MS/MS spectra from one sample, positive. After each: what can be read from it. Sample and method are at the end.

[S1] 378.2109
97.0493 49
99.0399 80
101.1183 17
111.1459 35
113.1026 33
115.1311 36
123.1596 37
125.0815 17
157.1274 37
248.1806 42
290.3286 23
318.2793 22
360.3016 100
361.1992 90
Ion formula probably C17H32NO8+. This scan alone may not settle the call. It comes off at 10.0 min.

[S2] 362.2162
95.0846 15 C7H11+
97.0642 75 C6H9O+
99.0435 100 C5H7O2+
101.0591 43 C5H9O2+
109.1011 13 C8H13+
111.0797 19 C7H11O+
113.0594 51 C6H9O2+
115.0747 34 C6H11O2+
123.0802 26 C8H11O+
131.0700 21 C6H11O3+
132.1383 19
139.0754 16 C8H11O2+
157.0853 29 C8H13O3+
344.1929 13
C17H32NO7+; most likely C17H28O7 as [M+NH4]+. No structure assigned. It comes off at 10.0 min.

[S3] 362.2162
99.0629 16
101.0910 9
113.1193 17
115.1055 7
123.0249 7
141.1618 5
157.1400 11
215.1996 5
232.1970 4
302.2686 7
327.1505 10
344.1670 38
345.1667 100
Composition C17H32NO7+; not identified further. This scan alone may not settle the call. It comes off at 10.0 min.

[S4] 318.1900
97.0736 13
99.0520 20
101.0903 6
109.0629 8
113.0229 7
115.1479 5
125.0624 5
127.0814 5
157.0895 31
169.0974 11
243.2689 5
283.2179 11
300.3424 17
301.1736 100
Composition C15H28NO6+; not identified further. This scan alone may not settle the call. Some main peaks are unassigned, so the spectrum may be mixed. It comes off at 10.1 min.

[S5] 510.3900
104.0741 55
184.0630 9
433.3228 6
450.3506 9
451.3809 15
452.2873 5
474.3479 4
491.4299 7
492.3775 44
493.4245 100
Ion formula probably C26H57NO6P+. It comes off at 10.1 min.

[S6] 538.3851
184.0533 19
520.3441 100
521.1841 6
Ion formula probably C27H57NO7P+. Some main peaks are unassigned, so the spectrum may be mixed. It comes off at 10.1 min.

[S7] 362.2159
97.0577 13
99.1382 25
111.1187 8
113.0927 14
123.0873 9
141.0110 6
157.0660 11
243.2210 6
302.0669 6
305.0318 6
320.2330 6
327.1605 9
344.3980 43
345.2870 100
Composition C17H32NO7+; not identified further. This scan alone may not settle the call. It comes off at 10.2 min.

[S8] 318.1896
95.0851 6 C7H11+
97.0642 44 C6H9O+
99.0435 100 C5H7O2+
101.0591 13 C5H9O2+
109.0642 5 C7H9O+
111.0437 5 C6H7O2+
113.0591 12 C6H9O2+
115.0748 32 C6H11O2+
123.0800 8 C8H11O+
125.0598 6 C7H9O2+
137.0950 5 C9H13O+
141.0908 7 C8H13O2+
157.0854 38 C8H13O3+
169.0857 5 C9H13O3+
C15H28NO6+; most likely C15H24O6 as [M+NH4]+. No structure assigned. It comes off at 10.2 min.
Candidates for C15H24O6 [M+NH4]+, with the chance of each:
- 0.11 CC=COC1C(C2COC(C)(C)O2)OC2OC(C)(C)OC21
- 0.89 none of these

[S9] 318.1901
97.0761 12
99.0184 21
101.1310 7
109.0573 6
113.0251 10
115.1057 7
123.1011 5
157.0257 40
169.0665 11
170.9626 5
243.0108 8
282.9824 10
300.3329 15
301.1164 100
Composition C15H28NO6+; not identified further. This scan alone may not settle the call. Some main peaks are unassigned, so the spectrum may be mixed. It comes off at 10.4 min.

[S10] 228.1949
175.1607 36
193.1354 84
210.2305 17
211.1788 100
Composition C13H26NO2+; not identified further. This scan alone may not settle the call. Some main peaks are unassigned, so the spectrum may be mixed. It comes off at 10.4 min.

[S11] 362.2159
97.0642 56 C6H9O+
99.0435 100 C5H7O2+
101.0591 36 C5H9O2+
109.1007 18 C8H13+
111.0794 13 C7H11O+
113.0592 53 C6H9O2+
115.0752 34 C6H11O2+
121.1007 11 C9H13+
123.0799 26 C8H11O+
131.0701 21 C6H11O3+
141.0901 16 C8H13O2+
157.0869 22
169.0862 10 C9H13O3+
306.1253 13
C17H32NO7+; most likely C17H28O7 as [M+NH4]+. No structure assigned. It comes off at 10.5 min.

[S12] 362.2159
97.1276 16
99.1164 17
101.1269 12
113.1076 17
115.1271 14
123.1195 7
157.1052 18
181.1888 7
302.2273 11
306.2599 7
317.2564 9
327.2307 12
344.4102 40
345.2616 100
Composition C17H32NO7+; not identified further. This scan alone may not settle the call. It comes off at 10.5 min.

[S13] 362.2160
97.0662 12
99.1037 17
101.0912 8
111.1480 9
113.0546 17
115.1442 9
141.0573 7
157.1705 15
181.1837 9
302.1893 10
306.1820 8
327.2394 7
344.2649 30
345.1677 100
Composition C17H32NO7+; not identified further. This scan alone may not settle the call. It comes off at 10.7 min.

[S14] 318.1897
95.0851 5 C7H11+
97.0643 47 C6H9O+
99.0435 100 C5H7O2+
101.0591 16 C5H9O2+
111.0437 5 C6H7O2+
113.0595 9 C6H9O2+
115.0749 32 C6H11O2+
123.0798 8 C8H11O+
125.0594 4 C7H9O2+
137.0954 5 C9H13O+
141.0909 7 C8H13O2+
145.0491 8 C6H9O4+
157.0854 45 C8H13O3+
169.0860 10 C9H13O3+
C15H28NO6+; most likely C15H24O6 as [M+NH4]+. No structure assigned. It comes off at 10.7 min.
Candidates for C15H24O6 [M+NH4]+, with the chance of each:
- 0.11 CC=COC1C(C2COC(C)(C)O2)OC2OC(C)(C)OC21
- 0.89 none of these

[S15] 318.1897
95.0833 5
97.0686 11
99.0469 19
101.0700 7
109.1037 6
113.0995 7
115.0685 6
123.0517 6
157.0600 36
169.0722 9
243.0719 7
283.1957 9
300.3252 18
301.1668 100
Composition C15H28NO6+; not identified further. This scan alone may not settle the call. It comes off at 10.7 min.

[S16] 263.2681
104.9919 11
123.0801 4
132.1379 100 C7H18NO+
137.0956 4
203.1059 4
217.1586 4
245.1161 4
245.1526 8
245.2259 6
Ion formula probably C14H35N2O2+. It comes off at 10.8 min.

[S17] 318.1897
95.0848 7 C7H11+
97.0643 40 C6H9O+
99.0436 100 C5H7O2+
101.0592 12 C5H9O2+
109.1008 4 C8H13+
111.0440 4 C6H7O2+
113.0594 11 C6H9O2+
115.0749 36 C6H11O2+
123.0803 6 C8H11O+
125.0595 5 C7H9O2+
127.0756 5 C7H11O2+
141.0906 8 C8H13O2+
145.0491 5 C6H9O4+
157.0855 44 C8H13O3+
C15H28NO6+; most likely C15H24O6 as [M+NH4]+. No structure assigned. It comes off at 10.9 min.
Candidates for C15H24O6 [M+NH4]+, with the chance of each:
- 0.11 CC=COC1C(C2COC(C)(C)O2)OC2OC(C)(C)OC21
- 0.89 none of these

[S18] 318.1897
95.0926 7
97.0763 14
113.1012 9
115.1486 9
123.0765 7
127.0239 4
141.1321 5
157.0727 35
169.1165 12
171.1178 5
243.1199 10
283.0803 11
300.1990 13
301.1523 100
Composition C15H28NO6+; not identified further. This scan alone may not settle the call. It comes off at 10.9 min.

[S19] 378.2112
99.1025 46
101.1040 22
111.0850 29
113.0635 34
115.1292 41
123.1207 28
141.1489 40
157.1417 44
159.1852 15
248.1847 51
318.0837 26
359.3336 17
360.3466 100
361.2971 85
Ion formula probably C17H32NO8+. The call may need more than this one scan. It comes off at 11.0 min.

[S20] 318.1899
95.0850 6 C7H11+
97.0643 42 C6H9O+
99.0435 100 C5H7O2+
101.0593 12 C5H9O2+
113.0593 10 C6H9O2+
115.0750 33 C6H11O2+
123.0802 8 C8H11O+
125.0592 5 C7H9O2+
141.0905 8 C8H13O2+
145.0492 4 C6H9O4+
157.0854 37 C8H13O3+
169.0857 6 C9H13O3+
257.9966 5
318.1894 6 C15H28NO6+ precursor
C15H28NO6+; most likely C15H24O6 as [M+NH4]+. No structure assigned. It comes off at 11.1 min.
Candidates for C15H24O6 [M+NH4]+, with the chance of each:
- 0.11 CC=COC1C(C2COC(C)(C)O2)OC2OC(C)(C)OC21
- 0.89 none of these

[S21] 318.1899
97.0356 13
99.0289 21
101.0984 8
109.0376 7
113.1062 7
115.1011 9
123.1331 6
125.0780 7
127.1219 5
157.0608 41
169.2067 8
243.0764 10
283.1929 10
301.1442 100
Composition C15H28NO6+; not identified further. This scan alone may not settle the call. Some main peaks are unassigned, so the spectrum may be mixed. It comes off at 11.1 min.

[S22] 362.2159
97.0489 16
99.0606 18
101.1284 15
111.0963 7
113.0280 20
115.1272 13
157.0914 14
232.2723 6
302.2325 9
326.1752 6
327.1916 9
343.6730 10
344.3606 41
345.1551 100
Composition C17H32NO7+; not identified further. This scan alone may not settle the call. It comes off at 11.2 min.

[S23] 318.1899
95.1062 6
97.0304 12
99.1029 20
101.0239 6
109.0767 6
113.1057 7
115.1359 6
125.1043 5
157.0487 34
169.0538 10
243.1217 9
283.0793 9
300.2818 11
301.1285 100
Composition C15H28NO6+; not identified further. This scan alone may not settle the call. Some main peaks are unassigned, so the spectrum may be mixed. It comes off at 11.2 min.

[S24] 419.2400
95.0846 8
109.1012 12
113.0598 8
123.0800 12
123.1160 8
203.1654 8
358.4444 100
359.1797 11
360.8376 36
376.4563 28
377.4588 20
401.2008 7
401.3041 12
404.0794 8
Low-mass fragments fit 123.1160 C9H15+, 123.0800 C8H11O+, 113.0598 C6H9O2+, 109.1012 C8H13+. It comes off at 11.3 min.

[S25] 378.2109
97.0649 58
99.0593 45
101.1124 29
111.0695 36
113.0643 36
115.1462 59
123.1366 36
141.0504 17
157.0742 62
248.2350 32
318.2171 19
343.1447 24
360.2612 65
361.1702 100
Low-mass fragments fit 97.0649 C6H9O+. It comes off at 11.3 min.

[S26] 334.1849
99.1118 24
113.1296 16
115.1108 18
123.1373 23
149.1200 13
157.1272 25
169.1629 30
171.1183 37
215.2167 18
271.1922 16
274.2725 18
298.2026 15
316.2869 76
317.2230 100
Composition C15H28NO7+; not identified further. This scan alone may not settle the call. It comes off at 11.3 min.

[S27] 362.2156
95.0851 15 C7H11+
97.0642 68 C6H9O+
99.0436 100 C5H7O2+
101.0594 44 C5H9O2+
111.0803 27 C7H11O+
113.0594 61 C6H9O2+
115.0749 44 C6H11O2+
121.1016 14 C9H13+
123.0800 40 C8H11O+
131.0697 24 C6H11O3+
132.1393 13
137.0966 11 C9H13O+
141.0898 15 C8H13O2+
157.0852 20 C8H13O3+
C17H32NO7+; most likely C17H28O7 as [M+NH4]+. No structure assigned. It comes off at 11.3 min.

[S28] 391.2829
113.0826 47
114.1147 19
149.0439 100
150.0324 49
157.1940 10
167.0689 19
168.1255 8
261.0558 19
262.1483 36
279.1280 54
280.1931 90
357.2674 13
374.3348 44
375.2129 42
Ion formula probably C24H39O4+. Some main peaks are unassigned, so the spectrum may be mixed. It comes off at 11.4 min.

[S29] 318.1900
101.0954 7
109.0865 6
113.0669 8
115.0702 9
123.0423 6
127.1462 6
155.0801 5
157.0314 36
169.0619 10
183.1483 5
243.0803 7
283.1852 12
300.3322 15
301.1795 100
Composition C15H28NO6+; not identified further. This scan alone may not settle the call. Some main peaks are unassigned, so the spectrum may be mixed. It comes off at 11.4 min.

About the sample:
Instrument: LTQ Velos ETD
Study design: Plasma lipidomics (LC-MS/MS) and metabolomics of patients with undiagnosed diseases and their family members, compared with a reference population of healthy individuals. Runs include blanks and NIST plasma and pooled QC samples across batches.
Run type: pooled QC
Method: LC-MS/MS lipidomics, positive mode
Data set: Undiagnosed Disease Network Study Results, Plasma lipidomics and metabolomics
